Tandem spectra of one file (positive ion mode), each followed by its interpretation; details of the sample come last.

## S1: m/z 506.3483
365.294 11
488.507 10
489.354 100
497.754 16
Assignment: Best ion formula, uncertain: C29H48NO6+. A better scan would help confirm this. Some main peaks are unassigned, so the spectrum may be mixed. RT 17.8 min.

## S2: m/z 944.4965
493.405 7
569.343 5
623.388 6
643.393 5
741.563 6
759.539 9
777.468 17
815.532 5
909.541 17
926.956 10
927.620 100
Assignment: Best ion formula, uncertain: C57H70NO11+. A better scan would help confirm this. Some main peaks are unassigned, so the spectrum may be mixed. RT 18.0 min.

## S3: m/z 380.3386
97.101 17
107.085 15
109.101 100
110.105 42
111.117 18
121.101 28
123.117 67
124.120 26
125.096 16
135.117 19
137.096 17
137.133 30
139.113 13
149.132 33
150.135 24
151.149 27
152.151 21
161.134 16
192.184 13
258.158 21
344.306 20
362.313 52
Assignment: Low-mass fragments fit 151.149 C11H19+, 149.132 C11H17+, 139.113 C9H15O+, 137.133 C10H17+, 135.117 C10H15+, 123.117 C9H15+, 121.101 C9H13+, 111.117 C8H15+, 109.101 C8H13+, 107.085 C8H11+, 97.101 C7H13+. Formula: undetermined. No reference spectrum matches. RT 19.8 min.

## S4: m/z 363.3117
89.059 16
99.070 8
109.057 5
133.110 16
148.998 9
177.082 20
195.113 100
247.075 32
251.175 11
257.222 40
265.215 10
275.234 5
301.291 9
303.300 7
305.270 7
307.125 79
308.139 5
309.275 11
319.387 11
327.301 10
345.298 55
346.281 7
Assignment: Best ion formula, uncertain: C20H43O5+. A better scan would help confirm this. Some main peaks are unassigned, so the spectrum may be mixed. RT 20.0 min.

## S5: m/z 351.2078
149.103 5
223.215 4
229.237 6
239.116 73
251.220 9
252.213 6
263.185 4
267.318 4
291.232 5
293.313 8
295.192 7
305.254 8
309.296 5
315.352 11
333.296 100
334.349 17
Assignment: Best ion formula, uncertain: C22H27N2O2+. RT 20.0 min.

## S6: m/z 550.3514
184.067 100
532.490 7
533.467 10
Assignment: Ion formula C27H53NO8P+; adduct and structure open. A better scan would help confirm this. RT 20.3 min.

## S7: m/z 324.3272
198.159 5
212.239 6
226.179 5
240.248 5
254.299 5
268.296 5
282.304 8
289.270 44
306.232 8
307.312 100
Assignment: Ion formula C21H42NO+; adduct and structure open. A better scan would help confirm this. Some main peaks are unassigned, so the spectrum may be mixed. RT 20.4 min.

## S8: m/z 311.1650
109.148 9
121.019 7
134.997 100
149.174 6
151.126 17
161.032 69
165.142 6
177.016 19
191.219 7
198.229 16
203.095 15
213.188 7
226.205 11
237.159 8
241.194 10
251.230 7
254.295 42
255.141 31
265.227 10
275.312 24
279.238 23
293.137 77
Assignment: Ion formula C20H23O3+; adduct and structure open. A better scan would help confirm this. Some main peaks are unassigned, so the spectrum may be mixed. RT 21.0 min.

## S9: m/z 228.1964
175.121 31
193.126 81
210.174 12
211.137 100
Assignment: Ion formula C13H26NO2+; adduct and structure open. A better scan would help confirm this. Some main peaks are unassigned, so the spectrum may be mixed. RT 21.1 min.

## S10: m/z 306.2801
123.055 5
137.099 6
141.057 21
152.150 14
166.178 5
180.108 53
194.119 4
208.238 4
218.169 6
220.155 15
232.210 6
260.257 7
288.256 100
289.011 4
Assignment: Best ion formula, uncertain: C20H36NO+. Some main peaks are unassigned, so the spectrum may be mixed. RT 21.8 min.

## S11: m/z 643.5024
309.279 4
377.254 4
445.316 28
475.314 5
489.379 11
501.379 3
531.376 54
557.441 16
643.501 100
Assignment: Formula candidates: C34H67N4O7+, score 0.13. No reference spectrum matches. RT 21.8 min.

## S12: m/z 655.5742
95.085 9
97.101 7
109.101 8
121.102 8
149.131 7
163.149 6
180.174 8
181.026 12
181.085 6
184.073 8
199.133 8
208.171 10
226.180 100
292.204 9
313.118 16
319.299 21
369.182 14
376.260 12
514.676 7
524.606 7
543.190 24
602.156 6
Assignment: Low-mass fragments fit 163.149 C12H19+, 121.102 C9H13+, 109.101 C8H13+, 97.101 C7H13+, 95.085 C7H11+. Formula: undetermined. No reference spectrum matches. RT 22.6 min.

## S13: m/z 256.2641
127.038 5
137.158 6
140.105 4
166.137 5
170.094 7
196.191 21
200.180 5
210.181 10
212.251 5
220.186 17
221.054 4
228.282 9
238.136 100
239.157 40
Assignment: Best ion formula, uncertain: C16H34NO+. A better scan would help confirm this. RT 22.7 min.

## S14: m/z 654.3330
102.976 4
115.928 5
117.997 5
265.201 5 C13H29O5+
330.348 5
346.707 6
347.683 6
351.382 5
405.982 5
459.699 6
495.279 5 C27H45O4P2+
510.350 6
515.607 5
515.835 5
525.176 24
532.982 5
581.242 100 C29H43O8P2+
582.222 7
637.304 37 C33H51O8P2+
Assignment: Ion C33H54NO8P2+, likely [M+NH4]+ of C33H50O8P2; structure open. A better scan would help confirm this. (p = 0.75). RT 23.1 min.
Possible structures for C33H50O8P2 [M+NH4]+ (probability): CC(C)(C)c1ccc(OP2(=O)OCC3(CO2)COP(=O)(Oc2ccc(C(C)(C)C)cc2C(C)(C)C)OC3)c(C(C)(C)C)c1: 0.28 | other: 0.72

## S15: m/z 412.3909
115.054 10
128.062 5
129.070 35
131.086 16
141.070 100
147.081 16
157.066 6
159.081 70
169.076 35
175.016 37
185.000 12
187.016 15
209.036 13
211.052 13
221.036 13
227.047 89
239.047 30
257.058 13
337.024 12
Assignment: Low-mass fragments fit 141.070 C11H9+, 131.086 C10H11+, 129.070 C10H9+, 115.054 C9H7+. Formula: undetermined. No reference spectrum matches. RT 23.4 min.

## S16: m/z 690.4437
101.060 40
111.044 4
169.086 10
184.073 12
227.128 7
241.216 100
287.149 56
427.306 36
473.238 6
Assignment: Formula candidates: C35H64NO12+, score 0.46. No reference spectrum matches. RT 23.9 min.

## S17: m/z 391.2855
95.086 14 C7H11+
97.101 20 C7H13+
109.101 31 C8H13+
111.117 18 C8H15+
121.101 16 C9H13+
123.081 11 C8H11O+
123.117 28 C9H15+
125.096 11 C8H13O+
133.086 100
137.096 19 C9H13O+
137.133 12 C10H17+
140.143 49
149.023 82 C8H5O3+
149.133 15 C11H17+
151.097 20 C6H15O4+
151.148 9 C11H19+
177.112 13
195.123 20
251.046 20
251.198 26
277.213 19
278.217 13
Assignment: Best ion formula, uncertain: C24H39O4+. (p = 0.83). RT 24.6 min.
Possible structures (probability): CC1=CC2CC(C)=C(CCC3(C)CCC(C(C)C(=O)O)OO3)C(C)(C)C2CC1 as [M+H]+: 0.08 | Tasnemoxide A, CC1=C(CCC(C)(O)C=CCC2(C)CCC(C(C)C(=O)O)OO2)C(C)(C)CCC1 as [M+H-H2O]+: 0.06 | Dioctyl Phthalate, CCCCCCCCOC(=O)c1ccccc1C(=O)OCCCCCCCC as [M+H]+: 0.03 | other: 0.83

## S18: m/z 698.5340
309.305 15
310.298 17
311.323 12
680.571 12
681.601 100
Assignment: Best ion formula, uncertain: C36H74NO11+. What was isolated is the M+2 isotope of that ion. RT 24.7 min.

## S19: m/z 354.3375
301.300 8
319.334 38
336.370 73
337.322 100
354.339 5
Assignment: Ion formula C22H44NO2+; adduct and structure open. A better scan would help confirm this. Some main peaks are unassigned, so the spectrum may be mixed. RT 24.8 min.

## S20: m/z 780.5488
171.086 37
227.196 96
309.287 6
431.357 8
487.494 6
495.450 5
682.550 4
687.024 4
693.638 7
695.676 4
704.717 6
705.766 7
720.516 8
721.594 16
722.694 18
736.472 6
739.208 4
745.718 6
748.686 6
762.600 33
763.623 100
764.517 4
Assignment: Best ion formula, uncertain: C40H78NO13+. Some main peaks are unassigned, so the spectrum may be mixed. RT 25.6 min.

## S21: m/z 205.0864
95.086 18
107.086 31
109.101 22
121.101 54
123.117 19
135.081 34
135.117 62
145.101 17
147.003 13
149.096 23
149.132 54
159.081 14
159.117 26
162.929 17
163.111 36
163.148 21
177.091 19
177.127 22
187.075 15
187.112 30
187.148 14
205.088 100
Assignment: Ion formula C12H13O3+; adduct and structure open. A better scan would help confirm this. RT 25.7 min.

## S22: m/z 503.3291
140.144 4
251.047 100 C12H12O4P+
377.188 50 C21H30O4P+
503.329 11 C30H48O4P+ (precursor)
Assignment: Best ion formula, uncertain: C30H48O4P+. (p = 0.78). RT 25.9 min.
Possible structures for C30H47O4P [M+H]+ (probability): bis(4-nonylphenyl) hydrogen phosphate, CCCCCCCCCc1ccc(OP(=O)(O)Oc2ccc(CCCCCCCCC)cc2)cc1: 0.46 | dinonyl (2-phenylphenyl) phosphate, CCCCCCCCCOP(=O)(OCCCCCCCCC)Oc1ccccc1-c1ccccc1: 0.07 | bis[4-(6-methyloctan-3-yl)phenyl] hydrogen phosphate, CCC(C)CCC(CC)c1ccc(OP(=O)(O)Oc2ccc(C(CC)CCC(C)CC)cc2)cc1: 0.06 | octadecyl diphenyl phosphate, CCCCCCCCCCCCCCCCCCOP(=O)(Oc1ccccc1)Oc1ccccc1: 0.03 | other: 0.38

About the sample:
Species: Homo sapiens
Mass spectrometer: LTQ Orbitrap Velos
Treatment: icMERS-CoV infection
Material: primary lung fibroblasts
Time: 0 h
Method: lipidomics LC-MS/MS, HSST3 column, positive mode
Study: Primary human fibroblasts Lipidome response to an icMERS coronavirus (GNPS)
